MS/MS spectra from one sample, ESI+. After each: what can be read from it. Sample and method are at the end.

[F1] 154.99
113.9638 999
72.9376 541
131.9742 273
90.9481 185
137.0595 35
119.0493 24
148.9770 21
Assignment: Likely inorganic or metal-containing ion. Estimated probability 0.80. RT = 4.8 min

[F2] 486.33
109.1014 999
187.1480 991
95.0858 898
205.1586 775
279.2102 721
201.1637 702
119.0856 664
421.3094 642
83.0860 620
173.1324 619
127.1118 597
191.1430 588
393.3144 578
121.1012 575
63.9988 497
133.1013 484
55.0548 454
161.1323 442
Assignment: Ion formula probably C30H45O5+. The selected precursor is its M+1 isotope peak. Estimated probability 0.84. RT = 4.8 min

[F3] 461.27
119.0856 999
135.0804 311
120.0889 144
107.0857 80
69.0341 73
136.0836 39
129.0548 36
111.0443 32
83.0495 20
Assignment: Small ions: 135.0804 C9H11O+, 119.0856 C9H11+, 107.0857 C8H11+, 69.0341 C4H5O+. RT = 4.9 min

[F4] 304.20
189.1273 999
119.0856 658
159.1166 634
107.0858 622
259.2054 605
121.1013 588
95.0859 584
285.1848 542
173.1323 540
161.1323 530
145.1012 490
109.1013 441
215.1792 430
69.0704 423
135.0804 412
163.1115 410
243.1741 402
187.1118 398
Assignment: Ion formula probably C19H27O3+. The selected precursor is its M+1 isotope peak. Estimated probability 0.52. RT = 4.9 min

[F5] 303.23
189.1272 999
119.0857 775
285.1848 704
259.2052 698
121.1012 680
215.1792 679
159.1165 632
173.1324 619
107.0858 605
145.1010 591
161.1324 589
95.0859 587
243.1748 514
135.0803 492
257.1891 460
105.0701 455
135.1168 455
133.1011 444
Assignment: Small ions: 173.1324 C13H17+, 161.1324 C12H17+, 135.1168 C10H15+, 135.0803 C9H11O+, 119.0857 C9H11+, 107.0858 C8H11+, 95.0859 C7H11+. RT = 4.9 min

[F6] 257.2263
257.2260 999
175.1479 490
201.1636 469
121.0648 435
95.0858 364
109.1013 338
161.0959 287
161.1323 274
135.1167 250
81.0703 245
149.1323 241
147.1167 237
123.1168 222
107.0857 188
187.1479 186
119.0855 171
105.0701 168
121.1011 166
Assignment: Small ions: 161.1323 C12H17+, 149.1323 C11H17+, 147.1167 C11H15+, 135.1167 C10H15+, 123.1168 C9H15+, 119.0855 C9H11+, 109.1013 C8H13+, 107.0857 C8H11+, 105.0701 C8H9+, 95.0858 C7H11+, 81.0703 C6H9+. RT = 4.9 min

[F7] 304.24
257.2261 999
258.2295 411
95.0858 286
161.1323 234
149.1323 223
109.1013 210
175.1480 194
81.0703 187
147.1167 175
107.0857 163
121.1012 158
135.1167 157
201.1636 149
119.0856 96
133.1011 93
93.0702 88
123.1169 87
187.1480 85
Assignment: Small ions: 161.1323 C12H17+, 149.1323 C11H17+, 147.1167 C11H15+, 135.1167 C10H15+, 123.1169 C9H15+, 119.0856 C9H11+, 109.1013 C8H13+, 107.0857 C8H11+, 95.0858 C7H11+, 93.0702 C7H9+, 81.0703 C6H9+. RT = 4.9 min

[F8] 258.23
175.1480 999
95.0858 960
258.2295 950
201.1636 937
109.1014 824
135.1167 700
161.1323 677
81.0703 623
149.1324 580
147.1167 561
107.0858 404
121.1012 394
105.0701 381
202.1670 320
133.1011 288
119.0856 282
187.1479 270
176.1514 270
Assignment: The ion is C19H29+. The selected precursor is its M+1 isotope peak. Estimated probability 0.93. RT = 4.9 min

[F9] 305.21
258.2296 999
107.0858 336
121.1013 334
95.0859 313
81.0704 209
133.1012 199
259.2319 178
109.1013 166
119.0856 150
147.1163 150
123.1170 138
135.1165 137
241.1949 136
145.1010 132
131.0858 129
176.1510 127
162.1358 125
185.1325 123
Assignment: Small ions: 147.1163 C11H15+, 135.1165 C10H15+, 131.0858 C10H11+, 123.1170 C9H15+, 119.0856 C9H11+, 109.1013 C8H13+, 107.0858 C8H11+, 95.0859 C7H11+, 81.0704 C6H9+. RT = 4.9 min

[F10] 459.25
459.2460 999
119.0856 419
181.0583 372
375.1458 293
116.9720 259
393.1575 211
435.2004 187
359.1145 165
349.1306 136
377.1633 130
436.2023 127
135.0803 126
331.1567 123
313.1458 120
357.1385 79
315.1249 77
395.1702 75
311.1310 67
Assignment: Small ions: 135.0803 C9H11O+, 119.0856 C9H11+. RT = 4.9 min

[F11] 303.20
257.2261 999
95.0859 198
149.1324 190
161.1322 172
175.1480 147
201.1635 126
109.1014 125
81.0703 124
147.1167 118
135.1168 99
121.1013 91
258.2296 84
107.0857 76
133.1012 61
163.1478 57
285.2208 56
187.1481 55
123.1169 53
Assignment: Small ions: 123.1169 C9H15+, 109.1014 C8H13+, 95.0859 C7H11+, 81.0703 C6H9+. RT = 4.9 min

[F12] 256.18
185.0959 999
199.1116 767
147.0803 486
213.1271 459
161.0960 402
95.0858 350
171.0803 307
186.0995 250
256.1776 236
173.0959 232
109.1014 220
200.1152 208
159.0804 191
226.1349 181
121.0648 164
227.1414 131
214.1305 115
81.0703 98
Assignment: Small ions: 109.1014 C8H13+, 95.0858 C7H11+, 81.0703 C6H9+. RT = 5.0 min

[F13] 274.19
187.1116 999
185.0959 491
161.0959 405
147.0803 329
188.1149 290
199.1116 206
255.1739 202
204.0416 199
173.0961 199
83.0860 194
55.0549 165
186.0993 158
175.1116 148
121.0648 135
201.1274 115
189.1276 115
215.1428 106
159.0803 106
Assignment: Small ions: 121.0648 C8H9O+, 83.0860 C6H11+. RT = 5.0 min

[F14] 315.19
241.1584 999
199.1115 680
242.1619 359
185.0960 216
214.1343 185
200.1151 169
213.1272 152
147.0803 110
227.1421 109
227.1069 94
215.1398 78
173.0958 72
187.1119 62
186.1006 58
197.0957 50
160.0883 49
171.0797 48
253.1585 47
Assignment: Probably not a sample metabolite as such: calcium adduct ion, CaC15H33NOS+. Estimated probability 0.53. RT = 5.0 min

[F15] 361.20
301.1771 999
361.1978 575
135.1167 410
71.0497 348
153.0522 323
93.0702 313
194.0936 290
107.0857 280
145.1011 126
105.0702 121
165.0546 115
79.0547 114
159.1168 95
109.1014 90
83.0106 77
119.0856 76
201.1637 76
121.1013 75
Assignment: Small ions: 135.1167 C10H15+, 119.0856 C9H11+, 109.1014 C8H13+, 107.0857 C8H11+, 105.0702 C8H9+, 93.0702 C7H9+, 79.0547 C6H7+, 71.0497 C4H7O+. RT = 5.0 min

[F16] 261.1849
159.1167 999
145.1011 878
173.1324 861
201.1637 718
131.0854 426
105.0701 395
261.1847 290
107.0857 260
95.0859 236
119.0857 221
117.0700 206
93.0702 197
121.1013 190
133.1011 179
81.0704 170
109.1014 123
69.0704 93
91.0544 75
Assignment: Small ions: 173.1324 C13H17+, 131.0854 C10H11+, 119.0857 C9H11+, 117.0700 C9H9+, 109.1014 C8H13+, 107.0857 C8H11+, 105.0701 C8H9+, 95.0859 C7H11+, 93.0702 C7H9+, 91.0544 C7H7+, 81.0704 C6H9+, 69.0704 C5H9+. RT = 5.0 min

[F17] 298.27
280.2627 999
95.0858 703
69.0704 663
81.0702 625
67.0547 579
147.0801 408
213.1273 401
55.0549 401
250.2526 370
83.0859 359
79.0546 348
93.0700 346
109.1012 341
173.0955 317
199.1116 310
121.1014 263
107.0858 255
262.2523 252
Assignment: Small ions: 95.0858 C7H11+, 93.0700 C7H9+, 83.0859 C6H11+, 81.0702 C6H9+, 79.0546 C6H7+, 69.0704 C5H9+, 67.0547 C5H7+, 55.0549 C4H7+. RT = 5.0 min

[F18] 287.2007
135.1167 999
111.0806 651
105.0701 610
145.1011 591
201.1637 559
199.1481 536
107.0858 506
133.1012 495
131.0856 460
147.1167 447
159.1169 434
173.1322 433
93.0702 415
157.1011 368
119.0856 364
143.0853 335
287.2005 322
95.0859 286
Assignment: Small ions: 173.1322 C13H17+, 157.1011 C12H13+, 147.1167 C11H15+, 143.0853 C11H11+, 135.1167 C10H15+, 131.0856 C10H11+, 119.0856 C9H11+, 111.0806 C7H11O+, 107.0858 C8H11+, 105.0701 C8H9+, 95.0859 C7H11+, 93.0702 C7H9+. RT = 5.0 min

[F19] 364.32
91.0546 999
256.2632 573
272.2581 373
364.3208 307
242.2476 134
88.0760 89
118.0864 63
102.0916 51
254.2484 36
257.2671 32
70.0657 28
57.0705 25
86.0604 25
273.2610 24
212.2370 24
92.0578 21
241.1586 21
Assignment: Small ions: 118.0864 C5H12NO2+, 102.0916 C5H12NO+, 91.0546 C7H7+, 88.0760 C4H10NO+. Often a marker: 91.0546 (benzyl or tropylium); isomers are possible. RT = 5.1 min

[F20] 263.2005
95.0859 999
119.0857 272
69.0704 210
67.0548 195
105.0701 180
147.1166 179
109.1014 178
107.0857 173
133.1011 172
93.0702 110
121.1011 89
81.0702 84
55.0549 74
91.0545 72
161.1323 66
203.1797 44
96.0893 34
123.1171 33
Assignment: Small ions: 161.1323 C12H17+, 147.1166 C11H15+, 119.0857 C9H11+, 109.1014 C8H13+, 107.0857 C8H11+, 105.0701 C8H9+, 95.0859 C7H11+, 93.0702 C7H9+, 91.0545 C7H7+, 81.0702 C6H9+, 69.0704 C5H9+, 67.0548 C5H7+. RT = 5.1 min

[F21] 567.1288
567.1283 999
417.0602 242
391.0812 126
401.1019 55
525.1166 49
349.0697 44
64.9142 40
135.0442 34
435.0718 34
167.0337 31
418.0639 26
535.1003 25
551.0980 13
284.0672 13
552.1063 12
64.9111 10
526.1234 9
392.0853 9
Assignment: No annotation. RT = 5.1 min

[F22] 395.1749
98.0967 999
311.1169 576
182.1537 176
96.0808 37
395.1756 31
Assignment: Small ions: 98.0967 C6H12N+. RT = 5.1 min

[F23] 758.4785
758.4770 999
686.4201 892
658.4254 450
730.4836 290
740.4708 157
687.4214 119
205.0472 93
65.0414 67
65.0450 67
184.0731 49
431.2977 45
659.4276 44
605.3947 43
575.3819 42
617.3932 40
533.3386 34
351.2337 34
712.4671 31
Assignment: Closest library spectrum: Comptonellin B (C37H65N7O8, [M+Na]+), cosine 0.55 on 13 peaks; too weak to name it. RT = 5.2 min

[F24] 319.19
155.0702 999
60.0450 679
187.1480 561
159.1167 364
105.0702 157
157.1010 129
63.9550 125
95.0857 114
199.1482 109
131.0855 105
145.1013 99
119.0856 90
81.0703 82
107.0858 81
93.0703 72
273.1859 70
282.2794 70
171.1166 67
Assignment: Small ions: 171.1166 C13H15+, 157.1010 C12H13+, 155.0702 C8H11O3+, 131.0855 C10H11+, 119.0856 C9H11+, 107.0858 C8H11+, 105.0702 C8H9+, 95.0857 C7H11+, 93.0703 C7H9+, 81.0703 C6H9+. RT = 5.2 min

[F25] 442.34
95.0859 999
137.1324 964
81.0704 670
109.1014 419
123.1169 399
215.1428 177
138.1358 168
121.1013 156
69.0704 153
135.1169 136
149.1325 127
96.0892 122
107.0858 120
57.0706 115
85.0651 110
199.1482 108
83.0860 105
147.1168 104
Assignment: C29H45O3+; most likely C29H44O3 as [M+H]+. No structure assigned. The selected precursor is its M+1 isotope peak. Estimated probability 0.76. RT = 5.2 min

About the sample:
Source: Euphorbiaceae
Instrument: Q-Exactive Plus
Preparation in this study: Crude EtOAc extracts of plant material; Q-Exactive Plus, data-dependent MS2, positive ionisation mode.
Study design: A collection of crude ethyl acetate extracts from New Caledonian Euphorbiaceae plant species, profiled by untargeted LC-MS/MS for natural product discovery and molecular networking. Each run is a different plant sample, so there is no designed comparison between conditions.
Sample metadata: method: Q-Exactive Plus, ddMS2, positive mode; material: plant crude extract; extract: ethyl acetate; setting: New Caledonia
Dataset: New Caledonian Euphorbiaceae part1
Repository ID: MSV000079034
